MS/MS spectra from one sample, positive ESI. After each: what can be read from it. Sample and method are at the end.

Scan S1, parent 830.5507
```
104.1069   100 <C5H14NO+>
459.2479   39
518.3218   38
146.9818   15 <C2H5NaO4P+>
86.0964   13 <C5H12N+>
460.2515   11
519.3262   11
184.0735   7
313.2786   7
105.1105   6
```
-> Tentatively CCCCCCCCCCCCCCCC(=O)OCC(COP(=O)([O-])OCC[N+](C)(C)C)OC(=O)CCCCCCCC1OOC(CCCCCCCC)O1 or a related isomer (C42H82NO11P, [M+Na]+). Confidence 0.51. Retention time: 5.1 min.
Candidates for C42H82NO11P [M+Na]+, with the chance of each: CCCCCCCCCCCCCCCC(=O)OCC(COP(=O)([O-])OCC[N+](C)(C)C)OC(=O)CCCCCCCC1OOC(CCCCCCCC)O1, p=38%; none of these, p=62%

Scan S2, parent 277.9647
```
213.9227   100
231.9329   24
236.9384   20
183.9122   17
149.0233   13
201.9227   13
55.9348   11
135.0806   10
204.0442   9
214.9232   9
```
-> Likely inorganic or metal-containing ion. Confidence 0.80. Retention time: 4.8 min.

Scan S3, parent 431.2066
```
133.0649   100 <C9H9O+>
76.0395   37
134.0700   13
339.2746   9
85.0648   8 <C5H9O+>
133.1032   5
107.0865   5 <C8H11+>
321.2618   4
147.1179   4
```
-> Composition C24H31O7+; not identified further. This scan alone may not settle the call. Confidence 0.92. Retention time: 4.7 min.

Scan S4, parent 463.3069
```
289.2154   100 <C19H29O2+>
290.2179   19
271.2097   17
184.0760   14
253.1988   11
161.1335   7 <C12H17+>
93.0707   5 <C7H9+>
81.0703   4 <C6H9+>
254.2009   4
```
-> Ion C27H43O6+, likely [M+H]+ of C27H42O6; structure open. Confidence 0.72. Retention time: 4.7 min.
Candidates for C27H42O6 [M+H]+, with the chance of each: CC1C2C(CC3C4CCC5CC(O)C(O)CC5(C)C4CCC32C)OC12CCC(C(=O)O)CO2 (in silico), p=5%; CC1C2C(CC3C4CC(O)C5CC(O)CCC5(C)C4CCC32C)OC12CCC(C(=O)O)CO2 (in silico), p=5%; none of these, p=90%

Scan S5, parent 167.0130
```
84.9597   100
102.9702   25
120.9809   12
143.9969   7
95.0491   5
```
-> Likely inorganic or metal-containing ion. Confidence 0.80. Retention time: 4.7 min.

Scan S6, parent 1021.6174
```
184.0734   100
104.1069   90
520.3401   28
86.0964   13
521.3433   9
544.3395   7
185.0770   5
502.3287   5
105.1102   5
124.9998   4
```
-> Fragments with one fitting formula: 104.1069 C5H14NO+, 86.0964 C5H12N+. Commonly read as 104.1069 (choline), though other structures fit. Formula: undetermined. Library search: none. Retention time: 5.0 min.

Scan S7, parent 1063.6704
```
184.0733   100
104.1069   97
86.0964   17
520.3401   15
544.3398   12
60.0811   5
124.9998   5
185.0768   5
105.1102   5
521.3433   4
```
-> Fragments with one fitting formula: 104.1069 C5H14NO+, 86.0964 C5H12N+, 60.0811 C3H10N+. Commonly read as 104.1069 (choline), though other structures fit. Formula: undetermined. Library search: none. Retention time: 5.0 min.

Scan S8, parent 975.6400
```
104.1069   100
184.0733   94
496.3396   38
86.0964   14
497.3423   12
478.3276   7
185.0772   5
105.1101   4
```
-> Fragments with one fitting formula: 104.1069 C5H14NO+, 86.0964 C5H12N+. Commonly read as 104.1069 (choline), though other structures fit. Formula: undetermined. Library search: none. Retention time: 5.2 min.

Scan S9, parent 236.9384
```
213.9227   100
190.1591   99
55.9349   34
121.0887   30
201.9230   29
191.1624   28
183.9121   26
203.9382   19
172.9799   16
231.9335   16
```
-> Reads as iron adduct ion (FeC4H7NO5S+). Confidence 0.70. Retention time: 4.7 min.

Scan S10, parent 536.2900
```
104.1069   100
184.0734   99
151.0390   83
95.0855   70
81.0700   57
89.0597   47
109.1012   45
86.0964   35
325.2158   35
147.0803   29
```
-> Fragments with one fitting formula: 109.1012 C8H13+, 104.1069 C5H14NO+, 95.0855 C7H11+, 89.0597 C4H9O2+, 86.0964 C5H12N+, 81.0700 C6H9+. Commonly read as 104.1069 (choline), 89.0597 (polyethylene glycol unit), though other structures fit. Tentative formulas, best first: C25H48NO7P2+ (100% of fragment height). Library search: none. Retention time: 5.1 min.

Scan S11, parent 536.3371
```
184.0733   100 <C5H15NO4P+>
104.1069   93 <C5H14NO+>
86.0973   20 <C5H12N+>
125.0012   12
185.0784   6
105.1113   5
299.0657   4
```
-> Tentatively the lipid LPC 18:2;O (C26H50NO8P, [M+H]+). Confidence 0.94. Retention time: 4.6 min.

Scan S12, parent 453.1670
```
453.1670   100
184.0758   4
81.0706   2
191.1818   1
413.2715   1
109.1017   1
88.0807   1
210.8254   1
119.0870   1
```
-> Fragments with one fitting formula: 109.1017 C8H13+, 81.0706 C6H9+. Formula: undetermined. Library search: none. Retention time: 4.8 min.

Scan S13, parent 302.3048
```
302.3044   100 <C18H40NO2+ precursor>
88.0756   6 <C4H10NO+>
226.8939   5
91.0542   5
284.2939   5 <C18H38NO+ (loss of H2O)>
106.0862   5 <C4H12NO2+>
256.2629   5 <C16H34NO+ (loss of C2H6O)>
57.0707   3 <C4H9+>
208.8859   3
70.0659   3 <C4H8N+>
```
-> Ion C18H40NO2+, likely [M+H]+ of C18H39NO2; structure open. Confidence 0.80. Retention time: 4.7 min.
Candidates, with the chance of each: 2,2'-(Tetradecylimino)diethanol, CCCCCCCCCCCCCCN(CCO)CCO as [M+H]+, p=22%; stearic acid, CCCCCCCCCCCCCCCCCC(=O)O as [M+NH4]+, p=21%; Methyl heptadecanoate, CCCCCCCCCCCCCCCCC(=O)OC as [M+NH4]+, p=3%; none of these, p=54%

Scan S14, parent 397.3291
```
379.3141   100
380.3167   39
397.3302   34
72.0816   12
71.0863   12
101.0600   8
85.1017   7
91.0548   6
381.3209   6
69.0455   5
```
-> Fragments with one fitting formula: 101.0600 C5H9O2+, 91.0548 C7H7+, 85.1017 C6H13+, 72.0816 C4H10N+, 71.0863 C5H11+, 69.0455 C3H5N2+. Formula: undetermined. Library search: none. Retention time: 4.7 min.

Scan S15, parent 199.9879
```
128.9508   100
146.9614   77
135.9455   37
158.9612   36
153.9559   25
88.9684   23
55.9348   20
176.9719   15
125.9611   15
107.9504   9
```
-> Likely inorganic or metal-containing ion. Confidence 0.80. Retention time: 4.8 min.

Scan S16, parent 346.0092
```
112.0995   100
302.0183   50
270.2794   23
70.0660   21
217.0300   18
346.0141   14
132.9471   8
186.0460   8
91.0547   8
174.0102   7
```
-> Mass differences fit CO2 to 302.0183. Fragments with one fitting formula: 91.0547 C7H7+, 70.0660 C4H8N+. Commonly read as 70.0660 (proline immonium), though other structures fit. Formula: undetermined. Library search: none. Retention time: 4.7 min.

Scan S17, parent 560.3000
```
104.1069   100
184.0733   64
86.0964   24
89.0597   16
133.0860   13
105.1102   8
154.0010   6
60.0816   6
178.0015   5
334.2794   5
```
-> Fragments with one fitting formula: 104.1069 C5H14NO+, 89.0597 C4H9O2+, 86.0964 C5H12N+, 60.0816 C3H10N+. Commonly read as 104.1069 (choline), 89.0597 (polyethylene glycol unit), though other structures fit. Formula: undetermined. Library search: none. Retention time: 5.1 min.

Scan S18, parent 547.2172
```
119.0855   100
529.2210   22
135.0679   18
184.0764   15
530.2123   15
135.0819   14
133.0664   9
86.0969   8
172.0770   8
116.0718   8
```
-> Fragments with one fitting formula: 119.0855 C9H11+, 86.0969 C5H12N+. Formula: undetermined. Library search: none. Retention time: 4.8 min.

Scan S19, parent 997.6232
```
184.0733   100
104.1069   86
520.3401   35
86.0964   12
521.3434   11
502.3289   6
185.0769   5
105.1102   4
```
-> Fragments with one fitting formula: 104.1069 C5H14NO+, 86.0964 C5H12N+. Commonly read as 104.1069 (choline), though other structures fit. Formula: undetermined. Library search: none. Retention time: 5.0 min.

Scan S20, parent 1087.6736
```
184.0733   100 <C5H15NO4P+>
104.1069   96 <C5H14NO+>
86.0964   18 <C5H12N+>
520.3403   9
568.3391   7
544.3400   6
124.9998   6 <C2H6O4P+>
105.1102   5
60.0811   5 <C3H10N+>
185.0769   5
```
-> Ion formula probably C56H101N2O14P2+. Confidence 0.59. Retention time: 5.0 min.

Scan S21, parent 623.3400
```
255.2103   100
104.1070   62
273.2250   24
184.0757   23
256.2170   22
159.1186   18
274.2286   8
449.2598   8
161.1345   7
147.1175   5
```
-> Composition C33H51O11+; not identified further. This scan alone may not settle the call. Some main peaks are unassigned, so the spectrum may be mixed. Retention time: 4.8 min.

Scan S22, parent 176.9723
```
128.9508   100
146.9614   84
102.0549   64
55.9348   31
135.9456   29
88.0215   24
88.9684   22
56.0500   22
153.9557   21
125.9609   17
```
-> Likely inorganic or metal-containing ion. Confidence 0.80. Retention time: 4.7 min.

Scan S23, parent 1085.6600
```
104.1069   100 <C5H14NO+>
184.0733   28
86.0964   18 <C5H12N+>
146.9818   14 <C2H5NaO4P+>
483.2479   9
542.3217   8
507.2491   7
566.3211   6
```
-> Ion formula probably C54H100N2NaO14P2+. Confidence 0.64. Retention time: 5.1 min.

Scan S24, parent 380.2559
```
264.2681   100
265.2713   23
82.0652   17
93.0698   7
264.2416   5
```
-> Probably SPBP 18:1;O2, C18H38NO5P, as [M+H]+. Retention time: 4.8 min.

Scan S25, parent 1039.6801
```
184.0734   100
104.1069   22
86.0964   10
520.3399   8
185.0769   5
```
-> Fragments with one fitting formula: 104.1069 C5H14NO+, 86.0964 C5H12N+. Commonly read as 104.1069 (choline), though other structures fit. Formula: undetermined. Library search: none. Retention time: 5.0 min.

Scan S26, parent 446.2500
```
119.0856   100 <C9H11+>
135.0805   35 <C9H11O+>
133.0649   27 <C9H9O+>
120.0890   11
107.0856   8 <C8H11+>
69.0338   8 <C4H5O+>
129.0565   5
136.0856   5
281.1429   4
```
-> Ion C25H36NO6+, likely [M+NH4]+ of C25H32O6; structure open. Confidence 0.88. Retention time: 4.8 min.
Candidates for C25H32O6 [M+NH4]+, with the chance of each: Cc1ccc(C2OC(C(O)CO)C3OC(c4ccc(C)c(C)c4)OC(C)C3O2)cc1C, p=13%; Cc1ccc(C2OC3COC(c4ccc(C(C)C)cc4)OC3C(C(O)CO)O2)cc1C, p=9%; Cc1ccc(C2OCC3OC(c4ccc(C(C)C)cc4)OC(C(O)CO)C3O2)cc1C, p=5%; none of these, p=73%

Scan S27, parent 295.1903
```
133.0649   100 <C9H9O+>
277.1789   26 <C17H25O3+ (loss of H2O)>
203.1071   26
232.9283   24
259.1690   23 <C17H23O2+ (loss of 2 H2O)>
161.0959   23 <C11H13O+>
165.0547   18 <C9H9O3+>
254.9486   18
250.9392   17
226.9550   14
```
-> Ion C17H27O4+, likely [M+H]+ of C17H26O4; structure open. Confidence 0.71. Retention time: 4.6 min.

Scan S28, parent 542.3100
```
184.0734   100 <C5H15NO4P+>
264.2680   39 <C18H34N+>
458.2660   17 <C23H41NO6P+ (loss of CH8O4)>
408.3184   12
265.2760   12
426.3297   10
86.0972   10 <C5H12N+>
342.2854   10
185.0794   10
96.0448   5 <C5H6NO+>
```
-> Ion formula probably C24H49NO10P+. This scan alone may not settle the call. Confidence 0.71. Retention time: 4.7 min.

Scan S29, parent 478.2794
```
159.1016   100 <C8H15O3+>
209.1174   52 <C12H17O3+>
57.0703   39 <C4H9+>
135.0806   32 <C9H11O+>
173.0964   14 <C12H13O+>
160.1070   11
```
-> Ion formula probably C26H40NO7+. Confidence 0.59. Retention time: 4.7 min.

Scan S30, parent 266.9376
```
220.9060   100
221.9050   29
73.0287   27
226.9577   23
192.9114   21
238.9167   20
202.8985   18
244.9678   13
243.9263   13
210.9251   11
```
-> Likely inorganic or metal-containing ion. Confidence 0.80. Retention time: 4.7 min.

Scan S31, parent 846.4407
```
119.0856   100 <C9H11+>
135.0805   29 <C9H11O+>
415.2114   12 <C24H31O6+>
120.0889   8
281.1374   4 <C15H21O5+>
107.0855   4 <C8H11+>
```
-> Ion formula probably C48H64NO12+. This ion alone may not settle the call. Confidence 0.70. Retention time: 4.8 min.

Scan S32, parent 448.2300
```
133.0649   100 <C9H9O+>
255.2104   21 <C19H27+>
297.1325   11 <C15H21O6+>
134.0684   10
273.2208   7 <C19H29O+>
279.1214   6 <C15H19O5+>
```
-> Ion C24H34NO7+, likely [M+NH4]+ of C24H30O7; structure open. This scan alone may not settle the call. Confidence 0.79. Retention time: 4.7 min.

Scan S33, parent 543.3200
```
104.1069   100 <C5H14NO+>
184.0733   90 <C5H15NO4P+>
86.0964   21 <C5H12N+>
124.9998   6 <C2H6O4P+>
483.2478   6 <C25H40O7P+ (loss of C2H8N2)>
146.9817   5
105.1102   5
60.0811   5 <C3H10N+>
```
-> Ion formula probably C27H48N2O7P+. This ion alone may not settle the call. Confidence 0.56. Retention time: 5.1 min.

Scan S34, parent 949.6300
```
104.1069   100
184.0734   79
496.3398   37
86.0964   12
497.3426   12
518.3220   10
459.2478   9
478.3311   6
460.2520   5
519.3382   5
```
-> Fragments with one fitting formula: 104.1069 C5H14NO+, 86.0964 C5H12N+. Commonly read as 104.1069 (choline), though other structures fit. Formula: undetermined. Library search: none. Retention time: 5.1 min.

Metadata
Sample origin: Homo sapiens
Mass spectrometer: Q Exactive
Preparation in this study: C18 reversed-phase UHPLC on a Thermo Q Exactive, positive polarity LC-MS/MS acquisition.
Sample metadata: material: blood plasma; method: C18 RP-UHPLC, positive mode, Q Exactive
Dataset: ONR HumanStudy
MassIVE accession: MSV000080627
